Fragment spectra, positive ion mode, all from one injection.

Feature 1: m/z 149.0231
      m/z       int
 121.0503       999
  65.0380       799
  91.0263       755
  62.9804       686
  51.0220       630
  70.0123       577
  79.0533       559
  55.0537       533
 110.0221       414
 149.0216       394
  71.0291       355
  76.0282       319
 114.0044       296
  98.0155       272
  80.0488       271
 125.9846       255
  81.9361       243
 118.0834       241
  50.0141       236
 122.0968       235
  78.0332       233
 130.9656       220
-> Ion formula probably C8H5O3+. Much of the strong signal is not assigned to this ion. Observed at 441 s.

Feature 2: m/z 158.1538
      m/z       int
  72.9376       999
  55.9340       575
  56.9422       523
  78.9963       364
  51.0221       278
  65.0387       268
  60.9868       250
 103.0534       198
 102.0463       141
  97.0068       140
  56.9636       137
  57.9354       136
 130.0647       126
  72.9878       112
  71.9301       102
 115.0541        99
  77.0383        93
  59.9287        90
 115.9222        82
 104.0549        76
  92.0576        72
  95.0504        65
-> Ion formula probably C9H20NO+. A better scan would help confirm this. Much of the strong signal is not assigned to this ion. Observed at 446 s.

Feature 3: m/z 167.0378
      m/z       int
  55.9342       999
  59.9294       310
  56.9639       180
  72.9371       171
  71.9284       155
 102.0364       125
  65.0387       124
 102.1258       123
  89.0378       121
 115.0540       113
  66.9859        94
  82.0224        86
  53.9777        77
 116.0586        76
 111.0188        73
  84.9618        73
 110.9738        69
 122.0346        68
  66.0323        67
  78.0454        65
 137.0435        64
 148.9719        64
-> Small ions: 89.0378 C7H5+, 65.0387 C5H5+. Observed at 451 s.

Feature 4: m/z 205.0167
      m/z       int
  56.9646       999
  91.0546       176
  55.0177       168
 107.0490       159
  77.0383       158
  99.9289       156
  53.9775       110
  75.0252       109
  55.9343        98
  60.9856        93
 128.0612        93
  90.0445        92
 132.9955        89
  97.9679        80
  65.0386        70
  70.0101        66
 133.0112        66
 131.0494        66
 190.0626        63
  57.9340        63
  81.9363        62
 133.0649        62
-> Small ions: 107.0490 C7H7O+, 77.0383 C6H5+, 65.0386 C5H5+, 55.0177 C3H3O+. Observed at 454 s.

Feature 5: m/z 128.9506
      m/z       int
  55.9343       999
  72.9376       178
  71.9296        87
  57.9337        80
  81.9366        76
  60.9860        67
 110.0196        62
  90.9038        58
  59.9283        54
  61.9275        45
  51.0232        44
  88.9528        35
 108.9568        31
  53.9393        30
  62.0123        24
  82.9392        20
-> Likely inorganic or metal-containing ion. Observed at 455 s.

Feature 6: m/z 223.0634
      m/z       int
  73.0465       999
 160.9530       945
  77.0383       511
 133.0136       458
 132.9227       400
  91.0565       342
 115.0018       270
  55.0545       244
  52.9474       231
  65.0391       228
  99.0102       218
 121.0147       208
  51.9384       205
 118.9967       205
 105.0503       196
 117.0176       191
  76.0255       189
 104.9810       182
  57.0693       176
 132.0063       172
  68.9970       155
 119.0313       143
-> Small ions: 77.0383 C6H5+, 65.0391 C5H5+, 57.0693 C4H9+, 55.0545 C4H7+. Observed at 458 s.

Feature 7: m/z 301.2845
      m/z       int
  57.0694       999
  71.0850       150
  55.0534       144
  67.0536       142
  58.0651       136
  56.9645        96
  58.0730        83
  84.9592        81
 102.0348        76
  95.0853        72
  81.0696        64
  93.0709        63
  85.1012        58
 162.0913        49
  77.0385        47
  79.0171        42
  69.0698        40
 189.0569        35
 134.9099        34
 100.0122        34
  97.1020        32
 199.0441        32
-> C17H37N2O2+; most likely C17H36N2O2 as [M+H]+. No structure assigned. Observed at 488 s.
Chance of each structure for C17H36N2O2 [M+H]+: 0.48 lauramidopropyl dimethylamine oxide, CCCCCCCCCCCC(=O)NCCC[N+](C)(C)[O-] | 0.06 1-(dodecanoylamino)-N,N-dimethylpropan-1-amine oxide, CCCCCCCCCCCC(=O)NC(CC)[N+](C)(C)[O-] | 0.46 not listed
Assigned peaks: m/z 95.0853 C7H11+ | m/z 85.1012 C6H13+ | m/z 81.0696 C6H9+ | m/z 79.0171 C5H3O+ | m/z 77.0385 C6H5+ | m/z 71.0850 C5H11+ | m/z 69.0698 C5H9+ | m/z 67.0536 C5H7+ | m/z 58.0651 C3H8N+ | m/z 57.0694 C4H9+ | m/z 55.0534 C4H7+

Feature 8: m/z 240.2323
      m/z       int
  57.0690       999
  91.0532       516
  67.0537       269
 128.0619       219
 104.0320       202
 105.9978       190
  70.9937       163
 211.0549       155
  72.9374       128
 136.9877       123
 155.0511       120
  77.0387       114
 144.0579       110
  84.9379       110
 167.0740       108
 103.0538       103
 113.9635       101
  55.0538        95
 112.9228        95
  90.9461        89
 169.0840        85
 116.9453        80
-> Ion formula probably C15H30NO+. Observed at 489 s.
Assigned peaks: m/z 91.0532 C7H7+ | m/z 77.0387 C6H5+ | m/z 67.0537 C5H7+ | m/z 57.0690 C4H9+ | m/z 55.0538 C4H7+

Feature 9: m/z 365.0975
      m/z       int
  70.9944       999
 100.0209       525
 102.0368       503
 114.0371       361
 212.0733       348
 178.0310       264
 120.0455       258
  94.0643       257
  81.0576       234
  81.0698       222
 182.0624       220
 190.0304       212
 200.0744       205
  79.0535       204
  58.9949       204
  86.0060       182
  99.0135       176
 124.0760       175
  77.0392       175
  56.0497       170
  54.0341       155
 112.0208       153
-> Small ions: 124.0760 C7H10NO+, 94.0643 C6H8N+, 81.0698 C6H9+, 79.0535 C6H7+, 77.0392 C6H5+, 56.0497 C3H6N+, 54.0341 C3H4N+. Observed at 494 s.

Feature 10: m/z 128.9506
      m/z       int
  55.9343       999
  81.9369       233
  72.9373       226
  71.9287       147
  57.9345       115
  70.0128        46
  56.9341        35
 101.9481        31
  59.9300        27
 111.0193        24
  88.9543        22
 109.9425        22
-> Likely inorganic or metal-containing ion. Observed at 495 s.

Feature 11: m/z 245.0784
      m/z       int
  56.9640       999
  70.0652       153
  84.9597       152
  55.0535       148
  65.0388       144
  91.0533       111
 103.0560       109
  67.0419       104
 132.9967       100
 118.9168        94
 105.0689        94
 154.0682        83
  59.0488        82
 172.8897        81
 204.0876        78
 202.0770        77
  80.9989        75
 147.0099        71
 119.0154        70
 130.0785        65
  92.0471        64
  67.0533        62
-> Small ions: 91.0533 C7H7+, 70.0652 C4H8N+, 65.0388 C5H5+, 59.0488 C3H7O+, 55.0535 C4H7+. Observed at 498 s.

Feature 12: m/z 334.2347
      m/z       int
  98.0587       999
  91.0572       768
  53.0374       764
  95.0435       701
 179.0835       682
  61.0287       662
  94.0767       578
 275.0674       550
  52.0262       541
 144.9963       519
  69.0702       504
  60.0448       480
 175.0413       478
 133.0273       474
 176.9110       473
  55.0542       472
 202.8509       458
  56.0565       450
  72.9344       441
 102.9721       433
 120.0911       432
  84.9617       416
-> Small ions: 69.0702 C5H9+, 61.0287 C2H5O2+, 60.0448 C2H6NO+, 55.0542 C4H7+. Observed at 504 s.

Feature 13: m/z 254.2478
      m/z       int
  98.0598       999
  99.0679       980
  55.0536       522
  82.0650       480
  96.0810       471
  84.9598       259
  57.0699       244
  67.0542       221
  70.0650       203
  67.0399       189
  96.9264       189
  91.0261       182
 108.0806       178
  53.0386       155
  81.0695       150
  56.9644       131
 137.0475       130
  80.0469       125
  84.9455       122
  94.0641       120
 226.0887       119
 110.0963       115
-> C16H32NO+; most likely C16H31NO as [M+H]+. No structure assigned. Observed at 512 s.
Assigned peaks: m/z 110.0963 C7H12N+ | m/z 108.0806 C7H10N+ | m/z 98.0598 C5H8NO+ | m/z 96.0810 C6H10N+ | m/z 94.0641 C6H8N+ | m/z 82.0650 C5H8N+ | m/z 81.0695 C6H9+ | m/z 70.0650 C4H8N+ | m/z 67.0542 C5H7+ | m/z 57.0699 C4H9+ | m/z 55.0536 C4H7+ | m/z 53.0386 C4H5+

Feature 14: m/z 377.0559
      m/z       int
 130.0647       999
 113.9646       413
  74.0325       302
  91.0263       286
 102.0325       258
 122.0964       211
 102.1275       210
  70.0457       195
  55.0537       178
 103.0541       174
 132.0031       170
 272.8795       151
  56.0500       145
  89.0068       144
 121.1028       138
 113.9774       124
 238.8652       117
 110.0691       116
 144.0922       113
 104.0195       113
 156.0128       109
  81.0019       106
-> [M+H]+ of C18H11F3N2O2S, probably lidorestat, O=C(O)Cn1cc(Cc2nc3c(F)c(F)cc(F)c3s2)c2ccccc21. Observed at 518 s.

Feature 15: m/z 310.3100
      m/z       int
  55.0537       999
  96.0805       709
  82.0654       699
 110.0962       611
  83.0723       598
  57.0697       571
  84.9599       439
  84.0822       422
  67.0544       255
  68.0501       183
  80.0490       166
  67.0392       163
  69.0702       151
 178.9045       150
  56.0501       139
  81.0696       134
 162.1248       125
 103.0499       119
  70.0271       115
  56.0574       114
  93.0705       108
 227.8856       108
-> C20H40NO+; most likely C20H39NO as [M+H]+. No structure assigned. Observed at 522 s.
Assigned peaks: m/z 110.0962 C7H12N+ | m/z 96.0805 C6H10N+ | m/z 93.0705 C7H9+ | m/z 82.0654 C5H8N+ | m/z 81.0696 C6H9+ | m/z 80.0490 C5H6N+ | m/z 69.0702 C5H9+ | m/z 68.0501 C4H6N+ | m/z 67.0544 C5H7+ | m/z 57.0697 C4H9+ | m/z 56.0501 C3H6N+ | m/z 55.0537 C4H7+

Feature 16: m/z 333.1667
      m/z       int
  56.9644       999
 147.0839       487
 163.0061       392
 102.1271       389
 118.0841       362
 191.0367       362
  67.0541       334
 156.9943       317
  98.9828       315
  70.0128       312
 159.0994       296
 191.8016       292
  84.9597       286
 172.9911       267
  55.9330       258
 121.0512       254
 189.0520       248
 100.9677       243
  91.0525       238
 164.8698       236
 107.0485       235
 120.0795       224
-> Ion formula probably C15H21N6O3+. A better scan would help confirm this. Much of the strong signal is not assigned to this ion. Observed at 531 s.

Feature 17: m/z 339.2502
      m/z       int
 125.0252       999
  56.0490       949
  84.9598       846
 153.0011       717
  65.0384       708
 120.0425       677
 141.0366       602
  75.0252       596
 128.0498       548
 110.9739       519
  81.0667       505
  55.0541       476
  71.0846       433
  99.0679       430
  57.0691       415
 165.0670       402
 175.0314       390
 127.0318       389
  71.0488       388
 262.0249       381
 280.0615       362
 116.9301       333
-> Small ions: 128.0498 C9H6N+, 71.0846 C5H11+, 65.0384 C5H5+, 57.0691 C4H9+, 56.0490 C3H6N+, 55.0541 C4H7+. Observed at 544 s.

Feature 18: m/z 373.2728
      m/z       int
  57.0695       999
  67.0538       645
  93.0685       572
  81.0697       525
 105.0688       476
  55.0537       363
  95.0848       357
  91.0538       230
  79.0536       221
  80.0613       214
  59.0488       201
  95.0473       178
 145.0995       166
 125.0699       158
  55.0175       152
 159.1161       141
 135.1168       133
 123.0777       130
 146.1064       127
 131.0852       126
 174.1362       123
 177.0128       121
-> Ion formula probably C24H37O3+. Observed at 547 s.
Assigned peaks: m/z 159.1161 C12H15+ | m/z 135.1168 C10H15+ | m/z 131.0852 C10H11+ | m/z 105.0688 C8H9+ | m/z 95.0848 C7H11+ | m/z 91.0538 C7H7+ | m/z 81.0697 C6H9+ | m/z 79.0536 C6H7+ | m/z 67.0538 C5H7+ | m/z 59.0488 C3H7O+ | m/z 57.0695 C4H9+ | m/z 55.0537 C4H7+ | m/z 55.0175 C3H3O+

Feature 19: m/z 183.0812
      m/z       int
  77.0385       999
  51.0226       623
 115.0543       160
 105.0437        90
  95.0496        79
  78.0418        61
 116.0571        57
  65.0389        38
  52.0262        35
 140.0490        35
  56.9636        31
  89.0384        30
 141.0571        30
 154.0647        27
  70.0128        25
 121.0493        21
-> C13H11O+; most likely C13H10O as [M+H]+. No structure assigned. Observed at 549 s.
Chance of each structure for C13H10O [M+H]+: 0.22 Benzophenone, O=C(c1ccccc1)c1ccccc1 | 0.78 not listed
Assigned peaks: m/z 115.0543 C9H7+ (C4H4O lost) | m/z 95.0496 C6H7O+ (C7H4 lost) | m/z 77.0385 C6H5+ | m/z 51.0226 C4H3+

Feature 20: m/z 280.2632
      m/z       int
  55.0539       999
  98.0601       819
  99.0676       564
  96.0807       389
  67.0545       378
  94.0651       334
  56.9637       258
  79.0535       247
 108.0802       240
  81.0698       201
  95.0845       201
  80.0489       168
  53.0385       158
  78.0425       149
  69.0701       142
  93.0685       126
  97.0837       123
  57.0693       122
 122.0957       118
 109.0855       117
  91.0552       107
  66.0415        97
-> C18H34NO+; most likely C18H33NO as [M+H]+. No structure assigned. Observed at 550 s.
Assigned peaks: m/z 122.0957 C8H12N+ | m/z 108.0802 C7H10N+ | m/z 98.0601 C5H8NO+ | m/z 96.0807 C6H10N+ | m/z 95.0845 C7H11+ | m/z 94.0651 C6H8N+ | m/z 81.0698 C6H9+ | m/z 80.0489 C5H6N+ | m/z 79.0535 C6H7+ | m/z 69.0701 C5H9+ | m/z 67.0545 C5H7+ | m/z 57.0693 C4H9+ | m/z 55.0539 C4H7+ | m/z 53.0385 C4H5+

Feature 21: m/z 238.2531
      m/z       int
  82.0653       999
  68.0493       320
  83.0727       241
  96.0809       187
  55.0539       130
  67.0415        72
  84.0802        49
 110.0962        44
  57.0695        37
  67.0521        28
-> [M+H]+ of C16H31N; a weak lead is 5-methyl-4-undecyl-3,4-dihydro-2H-pyrrole, CCCCCCCCCCCC1CCN=C1C or something close to it. Observed at 553 s.
Chance of each structure for C16H31N [M+H]+: 0.53 5-methyl-4-undecyl-3,4-dihydro-2H-pyrrole, CCCCCCCCCCCC1CCN=C1C | 0.03 5-dodecyl-2,3-dihydro-1H-pyrrole, CCCCCCCCCCCCC1=CCCN1 | 0.44 not listed
Assigned peaks: m/z 110.0962 C7H12N+ | m/z 96.0809 C6H10N+ | m/z 84.0802 C5H10N+ | m/z 82.0653 C5H8N+ | m/z 68.0493 C4H6N+ | m/z 55.0539 C4H7+

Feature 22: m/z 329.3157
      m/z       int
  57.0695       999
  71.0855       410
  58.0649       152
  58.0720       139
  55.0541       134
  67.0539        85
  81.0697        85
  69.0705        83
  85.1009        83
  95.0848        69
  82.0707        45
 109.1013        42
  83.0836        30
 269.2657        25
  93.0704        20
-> [M+H]+ of C19H40N2O2; a weak lead is N,N-dimethyl-3-(tetradecanoylamino)propan-1-amine oxide, CCCCCCCCCCCCCC(=O)NCCC[N+](C)(C)[O-] or something close to it. Likely class: Fatty Acyls. Observed at 563 s.
Chance of each structure for C19H40N2O2 [M+H]+: 0.52 N,N-dimethyl-3-(tetradecanoylamino)propan-1-amine oxide, CCCCCCCCCCCCCC(=O)NCCC[N+](C)(C)[O-] | 0.48 not listed
Assigned peaks: m/z 109.1013 C8H13+ | m/z 95.0848 C7H11+ | m/z 85.1009 C6H13+ | m/z 81.0697 C6H9+ | m/z 71.0855 C5H11+ | m/z 69.0705 C5H9+ | m/z 67.0539 C5H7+ | m/z 58.0649 C3H8N+ | m/z 57.0695 C4H9+ | m/z 55.0541 C4H7+

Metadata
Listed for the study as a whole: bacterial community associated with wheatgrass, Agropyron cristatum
Instrument: Agilent iFunnel 6550 Q-ToF LC/MS System
Study design: Time-course study of the metabolic stability of control and wheatgrass-associated mixed microbial cultures.
Sample metadata: material: mixed microbial culture
Data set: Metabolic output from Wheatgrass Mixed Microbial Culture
Keywords: stability, MMC
